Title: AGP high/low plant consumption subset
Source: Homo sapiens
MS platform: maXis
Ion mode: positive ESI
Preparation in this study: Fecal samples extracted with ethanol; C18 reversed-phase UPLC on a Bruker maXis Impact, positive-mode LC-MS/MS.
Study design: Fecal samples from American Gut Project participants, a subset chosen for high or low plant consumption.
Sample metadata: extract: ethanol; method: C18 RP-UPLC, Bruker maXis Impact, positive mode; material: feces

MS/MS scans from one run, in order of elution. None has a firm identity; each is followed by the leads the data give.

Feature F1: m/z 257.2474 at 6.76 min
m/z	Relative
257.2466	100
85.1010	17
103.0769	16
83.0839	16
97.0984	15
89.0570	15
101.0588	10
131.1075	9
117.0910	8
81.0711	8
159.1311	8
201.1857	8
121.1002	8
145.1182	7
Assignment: Composition C16H33O2+; not identified further.

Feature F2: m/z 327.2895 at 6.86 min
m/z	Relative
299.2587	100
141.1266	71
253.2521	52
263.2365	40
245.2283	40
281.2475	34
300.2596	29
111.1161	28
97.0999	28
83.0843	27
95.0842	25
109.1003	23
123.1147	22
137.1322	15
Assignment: Likely formula C20H38O3 ([M+H]+, ion C20H39O3+). Estimated probability 0.97.
Ranked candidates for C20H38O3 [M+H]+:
ethyl 10-oxooctadecanoate, CCCCCCCCC(=O)CCCCCCCCC(=O)OCC 0.25
none of these 0.75
Peak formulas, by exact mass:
83.0843 = C6H11+
95.0842 = C7H11+
97.0999 = C7H13+
109.1003 = C8H13+
111.1161 = C8H15+
137.1322 = C10H17+ loss of C10H22O3
141.1266 = C9H17O+ loss of C11H22O2
253.2521 = C17H33O+ loss of C3H6O2
263.2365 = C18H31O+ loss of C2H8O2

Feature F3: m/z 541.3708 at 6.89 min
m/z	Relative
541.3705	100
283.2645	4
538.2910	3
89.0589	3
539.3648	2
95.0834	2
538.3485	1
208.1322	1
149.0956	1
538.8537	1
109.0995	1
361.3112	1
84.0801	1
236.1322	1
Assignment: By mass alone: 149.0956 C10H13O+, 89.0589 C4H9O2+, 84.0801 C5H10N+. Possible markers: 89.0589 (polyethylene glycol unit), 84.0801 (lysine or pipecolate immonium).
